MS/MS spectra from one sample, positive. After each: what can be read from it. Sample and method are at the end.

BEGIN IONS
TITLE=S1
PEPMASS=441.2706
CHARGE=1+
406.401 6
397.280 6 C20H37N4O4+ loss of CO2
386.074 6
328.962 6
308.177 6 C19H22N3O+
245.150 6 C11H21N2O4+
228.868 6
198.133 7
197.129 72 C10H17N2O2+
197.092 12 C9H13N2O3+
169.133 40 C9H17N2O+
154.086 12 C8H12NO2+
132.102 8 C6H14NO2+
132.066 35 C5H10NO3+
126.092 9 C7H12NO+
120.081 9 C8H10N+
119.049 5 C8H7O+
116.071 21 C5H10NO2+
112.112 6 C7H14N+
110.072 7 C5H8N3+
108.941 5
86.096 100 C5H12N+
86.060 10 C4H8NO+
84.081 16 C5H10N+
84.044 6 C4H6NO+
72.081 12 C4H10N+
70.065 33 C4H8N+
59.947 4
END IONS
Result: Tentative composition C21H37N4O6+. RT = 162 s.
Structure candidates for C21H36N4O6 [M+H]+, most likely first: CC(C)CC(NC(=O)C(NC(=O)C1CCCN1)C(C)C)C(=O)N1CC(O)CC1C(=O)O (in silico): 0.11 | not listed: 0.89

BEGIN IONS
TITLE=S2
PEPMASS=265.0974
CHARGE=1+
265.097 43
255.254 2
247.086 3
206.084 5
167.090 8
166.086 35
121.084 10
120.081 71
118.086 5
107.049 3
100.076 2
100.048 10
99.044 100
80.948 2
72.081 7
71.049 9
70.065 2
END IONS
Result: Small ions: 118.086 C5H12NO2+, 99.044 C5H7O2+, 72.081 C4H10N+, 71.049 C4H7O+. RT = 175 s

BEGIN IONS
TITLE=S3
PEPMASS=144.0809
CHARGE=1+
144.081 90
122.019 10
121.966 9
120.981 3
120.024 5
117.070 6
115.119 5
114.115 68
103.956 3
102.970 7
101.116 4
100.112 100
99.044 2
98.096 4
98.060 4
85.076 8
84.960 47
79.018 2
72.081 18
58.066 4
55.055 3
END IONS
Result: Ion formula C10H10N+; adduct and structure open. May be an in-source fragment. Much of the strong signal is not assigned to this ion. RT = 185 s

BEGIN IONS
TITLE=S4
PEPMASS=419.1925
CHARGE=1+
335.149 7 C18H23O6+ loss of C2H4N4
254.114 7 C11H16N3O4+
249.149 7 C15H21O3+
223.108 15 C11H15N2O3+
198.096 9
197.092 91 C9H13N2O3+
192.066 16 C10H10NO3+
177.102 8 C10H13N2O+
174.057 5
167.082 7 C8H11N2O2+
166.086 64 C9H12NO2+
164.920 6
155.081 9 C7H11N2O2+
132.102 18 C6H14NO2+
130.022 6
127.087 19 C6H11N2O+
120.081 100 C8H10N+
116.071 19 C5H10NO2+
101.903 5
99.092 7 C5H11N2+
90.089 5
86.096 29 C5H12N+
84.081 13 C5H10N+
73.881 5
72.081 25 C4H10N+
70.065 15 C4H8N+
56.050 5 C3H6N+
END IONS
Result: Ion C20H27N4O6+, likely [M+H]+ of C20H26N4O6; structure open. A better scan would help confirm this. RT = 171 s

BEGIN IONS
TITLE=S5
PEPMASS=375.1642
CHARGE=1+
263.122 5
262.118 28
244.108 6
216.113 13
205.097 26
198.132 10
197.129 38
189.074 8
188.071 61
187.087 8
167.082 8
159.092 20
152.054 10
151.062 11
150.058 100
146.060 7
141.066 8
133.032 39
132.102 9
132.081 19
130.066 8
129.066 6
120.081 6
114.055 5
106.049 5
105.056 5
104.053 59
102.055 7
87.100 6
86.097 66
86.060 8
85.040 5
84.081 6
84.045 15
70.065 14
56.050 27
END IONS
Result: Small ions: 167.082 C8H11N2O2+, 159.092 C10H11N2+, 141.066 C6H9N2O2+, 132.102 C6H14NO2+, 132.081 C9H10N+, 130.066 C9H8N+, 129.066 C5H9N2O2+, 120.081 C8H10N+, 114.055 C5H8NO2+, 102.055 C4H8NO2+, 86.097 C5H12N+, 86.060 C4H8NO+, 84.081 C5H10N+, 84.045 C4H6NO+, 70.065 C4H8N+, 56.050 C3H6N+. Often a marker: 159.092 (tryptophan immonium), 86.097 (leucine or isoleucine immonium); isomers are possible. RT = 167 s

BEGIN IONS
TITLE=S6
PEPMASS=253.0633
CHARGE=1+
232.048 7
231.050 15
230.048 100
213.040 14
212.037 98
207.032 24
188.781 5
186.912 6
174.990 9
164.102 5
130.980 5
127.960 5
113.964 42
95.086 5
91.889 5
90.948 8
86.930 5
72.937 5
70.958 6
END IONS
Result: Reads as iron adduct ion (FeC10H17N2O2+). RT = 196 s

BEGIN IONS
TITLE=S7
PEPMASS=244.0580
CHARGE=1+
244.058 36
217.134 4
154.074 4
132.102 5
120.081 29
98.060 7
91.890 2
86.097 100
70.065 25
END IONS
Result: Ion formula C11H11NNaO4+; adduct and structure open. This ion alone may not settle the call. Much of the strong signal is not assigned to this ion. RT = 170 s

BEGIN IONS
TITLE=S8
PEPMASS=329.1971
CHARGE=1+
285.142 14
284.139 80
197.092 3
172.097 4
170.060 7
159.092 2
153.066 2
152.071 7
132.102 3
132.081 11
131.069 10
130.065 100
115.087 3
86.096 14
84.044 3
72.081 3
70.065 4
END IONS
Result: Formula candidates: C18H25N4O2+ (score 0.49, explains 80%). Mass differences fit C2H7N to 284.139. Small ions: 152.071 C8H10NO2+, 132.081 C9H10N+, 130.065 C9H8N+, 86.096 C5H12N+. Often a marker: 130.065 (indole methylene); isomers are possible. RT = 174 s

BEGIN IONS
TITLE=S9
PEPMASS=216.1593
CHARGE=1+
213.233 2
199.087 3
176.972 3
142.129 3
118.087 8 C5H12NO2+ loss of C6H10O
101.079 7
101.060 5 C5H9O2+
100.076 100 C5H10NO+
90.977 5
86.097 3
81.070 9 C6H9+
80.948 23
72.081 5 C4H10N+
72.045 2
71.049 2
58.066 3
END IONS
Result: [M+H]+ of C11H21NO3; a weak lead is Val-C6:0, CCCCCC(=O)NC(C(=O)O)C(C)C or something close to it. RT = 186 s

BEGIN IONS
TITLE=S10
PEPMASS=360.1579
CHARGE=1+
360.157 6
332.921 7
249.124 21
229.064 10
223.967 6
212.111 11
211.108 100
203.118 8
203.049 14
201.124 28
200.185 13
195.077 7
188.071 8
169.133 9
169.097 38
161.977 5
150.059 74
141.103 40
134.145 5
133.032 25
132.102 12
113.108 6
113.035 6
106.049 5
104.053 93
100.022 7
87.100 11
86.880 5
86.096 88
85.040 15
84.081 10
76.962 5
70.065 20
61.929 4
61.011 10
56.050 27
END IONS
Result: Small ions: 141.103 C7H13N2O+, 132.102 C6H14NO2+, 113.108 C6H13N2+, 113.035 C4H5N2O2+, 86.096 C5H12N+, 85.040 C3H5N2O+, 84.081 C5H10N+, 70.065 C4H8N+, 56.050 C3H6N+. Often a marker: 86.096 (leucine or isoleucine immonium), 70.065 (proline immonium); isomers are possible. RT = 167 s

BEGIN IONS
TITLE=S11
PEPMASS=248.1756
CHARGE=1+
204.122 5
203.118 31 C12H15N2O+ loss of C2H7N
186.092 4
145.084 12
144.081 100 C10H10N+
END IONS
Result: [M+NH4]+ of C14H18N2O; a weak lead is tryptamine-C4:0, CCCC(=O)NCCc1c[nH]c2ccccc12 or something close to it. Class: Indoles and derivatives. RT = 187 s.
Structure candidates for C14H18N2O [M+NH4]+, most likely first: tryptamine-C4:0, CCCC(=O)NCCc1c[nH]c2ccccc12: 0.19 | not listed: 0.81

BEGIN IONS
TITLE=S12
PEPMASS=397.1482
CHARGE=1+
397.149 50 C18H22N4NaO5+ (precursor)
389.218 11
357.171 7
355.430 6
211.069 100 C7H12N2NaO4+
196.825 6
193.867 7
160.061 6 C6H10NO4+
152.071 6 C8H10NO2+
129.102 8 C6H13N2O+
116.071 9 C5H10NO2+
113.059 6 C6H9O2+
102.131 5
86.096 26 C5H12N+
84.081 8 C5H10N+
70.065 48 C4H8N+
END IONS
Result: Ion C18H22N4NaO5+, likely [M+Na]+ of C18H22N4O5; structure open. This ion alone may not settle the call. RT = 167 s

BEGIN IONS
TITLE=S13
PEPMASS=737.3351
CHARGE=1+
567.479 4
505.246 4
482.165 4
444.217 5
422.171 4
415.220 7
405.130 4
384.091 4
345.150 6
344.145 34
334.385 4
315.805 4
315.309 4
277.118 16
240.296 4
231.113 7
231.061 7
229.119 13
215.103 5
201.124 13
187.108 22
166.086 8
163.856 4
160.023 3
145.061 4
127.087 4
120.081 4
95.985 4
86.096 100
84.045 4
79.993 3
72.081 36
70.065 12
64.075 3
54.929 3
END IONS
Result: Small ions: 86.096 C5H12N+, 72.081 C4H10N+, 70.065 C4H8N+. Often a marker: 86.096 (leucine or isoleucine immonium); isomers are possible. RT = 170 s

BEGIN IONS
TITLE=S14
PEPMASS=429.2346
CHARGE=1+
364.755 8
327.256 8
298.140 11 C13H20N3O5+
229.155 8 C11H21N2O3+
223.779 7
221.064 7
220.904 7
220.871 8
211.108 32 C10H15N2O3+
141.103 14 C7H13N2O+
132.102 15 C6H14NO2+
129.102 12 C6H13N2O+
120.081 29 C8H10N+
116.071 43 C5H10NO2+
104.118 7 C4H14N3+
86.097 100 C5H12N+
84.081 13 C5H10N+
72.081 16 C4H10N+
70.065 24 C4H8N+
60.045 13 C2H6NO+
50.988 5
END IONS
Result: Tentative composition C19H33N4O7+. RT = 174 s

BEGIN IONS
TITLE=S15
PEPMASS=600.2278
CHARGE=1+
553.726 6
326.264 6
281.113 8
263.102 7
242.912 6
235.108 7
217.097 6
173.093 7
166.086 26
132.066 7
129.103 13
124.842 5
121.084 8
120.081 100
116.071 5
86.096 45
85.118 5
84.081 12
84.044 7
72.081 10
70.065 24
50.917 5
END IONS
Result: Small ions: 132.066 C5H10NO3+, 129.103 C6H13N2O+, 120.081 C8H10N+, 116.071 C5H10NO2+, 86.096 C5H12N+, 84.081 C5H10N+, 84.044 C4H6NO+, 72.081 C4H10N+, 70.065 C4H8N+. Often a marker: 120.081 (phenylalanine immonium), 86.096 (leucine or isoleucine immonium), 70.065 (proline immonium); isomers are possible. RT = 162 s

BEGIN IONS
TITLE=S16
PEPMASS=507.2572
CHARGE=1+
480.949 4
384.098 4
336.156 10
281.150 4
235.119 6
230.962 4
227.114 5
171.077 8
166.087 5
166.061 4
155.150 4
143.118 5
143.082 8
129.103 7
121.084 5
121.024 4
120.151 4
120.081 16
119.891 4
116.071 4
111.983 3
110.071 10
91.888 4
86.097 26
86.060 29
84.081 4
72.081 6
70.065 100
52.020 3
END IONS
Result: Small ions: 171.077 C7H11N2O3+, 143.118 C7H15N2O+, 143.082 C6H11N2O2+, 129.103 C6H13N2O+, 120.081 C8H10N+, 110.071 C5H8N3+, 86.097 C5H12N+, 86.060 C4H8NO+, 72.081 C4H10N+, 70.065 C4H8N+. Often a marker: 120.081 (phenylalanine immonium), 86.097 (leucine or isoleucine immonium), 70.065 (proline immonium); isomers are possible. RT = 166 s

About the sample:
Source: Clostridium sporogenes
MS platform: Q Exactive
Preparation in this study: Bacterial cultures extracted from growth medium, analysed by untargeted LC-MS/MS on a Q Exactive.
Strain: G000007625 | Clostridium sporogenes ATCC 15579
Time: 72 h
Material: bacterial culture
Treatment: no bile acids (control)
Data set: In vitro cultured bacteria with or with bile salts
